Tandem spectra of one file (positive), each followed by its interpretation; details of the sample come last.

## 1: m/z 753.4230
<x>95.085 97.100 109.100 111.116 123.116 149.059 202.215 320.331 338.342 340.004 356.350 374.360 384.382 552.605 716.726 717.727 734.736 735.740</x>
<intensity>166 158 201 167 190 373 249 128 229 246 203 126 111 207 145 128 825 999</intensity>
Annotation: Best ion formula, uncertain: C36H65O16+. It comes off at 4170 s.

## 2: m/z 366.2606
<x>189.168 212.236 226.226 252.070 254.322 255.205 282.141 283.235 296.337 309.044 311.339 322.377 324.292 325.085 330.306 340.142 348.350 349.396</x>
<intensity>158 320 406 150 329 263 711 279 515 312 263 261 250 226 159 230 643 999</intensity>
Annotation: Best ion formula, uncertain: C21H36NO4+. This scan alone may not settle the call. It comes off at 4181 s.

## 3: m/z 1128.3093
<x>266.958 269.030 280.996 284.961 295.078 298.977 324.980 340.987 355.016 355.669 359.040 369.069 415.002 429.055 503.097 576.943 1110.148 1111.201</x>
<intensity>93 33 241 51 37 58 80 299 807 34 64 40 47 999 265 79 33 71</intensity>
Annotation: Likely siloxane background ion. This scan alone may not settle the call. Confidence 0.93. It comes off at 4188 s.

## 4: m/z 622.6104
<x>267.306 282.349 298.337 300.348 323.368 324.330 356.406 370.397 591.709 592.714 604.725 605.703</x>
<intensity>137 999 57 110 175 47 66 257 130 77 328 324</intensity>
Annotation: Best ion formula, uncertain: C40H80NO3+. This scan alone may not settle the call. It comes off at 4196 s.

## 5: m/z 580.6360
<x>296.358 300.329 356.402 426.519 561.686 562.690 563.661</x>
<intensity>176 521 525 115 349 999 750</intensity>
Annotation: Best ion formula, uncertain: C39H82NO+. This scan alone may not settle the call. It comes off at 4202 s.

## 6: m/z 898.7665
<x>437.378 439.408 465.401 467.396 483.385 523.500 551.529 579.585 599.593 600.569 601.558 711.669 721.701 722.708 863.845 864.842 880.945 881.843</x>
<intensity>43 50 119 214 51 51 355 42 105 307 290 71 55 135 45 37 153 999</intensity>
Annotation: Best ion formula, uncertain: C57H102NO6+. The selected precursor is its M+2 isotope peak. It comes off at 4207 s.

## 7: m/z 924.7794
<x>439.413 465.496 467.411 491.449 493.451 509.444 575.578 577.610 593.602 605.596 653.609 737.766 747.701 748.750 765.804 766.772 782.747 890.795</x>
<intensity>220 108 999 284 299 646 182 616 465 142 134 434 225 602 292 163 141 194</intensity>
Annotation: Losses from the precursor: H2S to 890.795, C6H8O6 to 748.750. Formula: undetermined. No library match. It comes off at 4208 s.

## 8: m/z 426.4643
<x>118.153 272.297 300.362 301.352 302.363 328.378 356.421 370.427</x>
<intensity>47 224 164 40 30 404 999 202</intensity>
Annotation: Ion formula C28H60NO+; adduct and structure open. This scan alone may not settle the call. Some main peaks are unassigned, so the spectrum may be mixed. It comes off at 4209 s.

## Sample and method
Species: Homo sapiens
Acquired on: LTQ Orbitrap Velos
Method: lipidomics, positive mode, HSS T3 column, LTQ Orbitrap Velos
Treatment: icMERS-CoV infection
Extract: MPLEx chloroform phase (lipids)
Material: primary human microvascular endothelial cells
Time: 12 h
Project: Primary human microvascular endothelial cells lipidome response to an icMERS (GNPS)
Tags: omics, lipidomics, MERS-CoV
MassIVE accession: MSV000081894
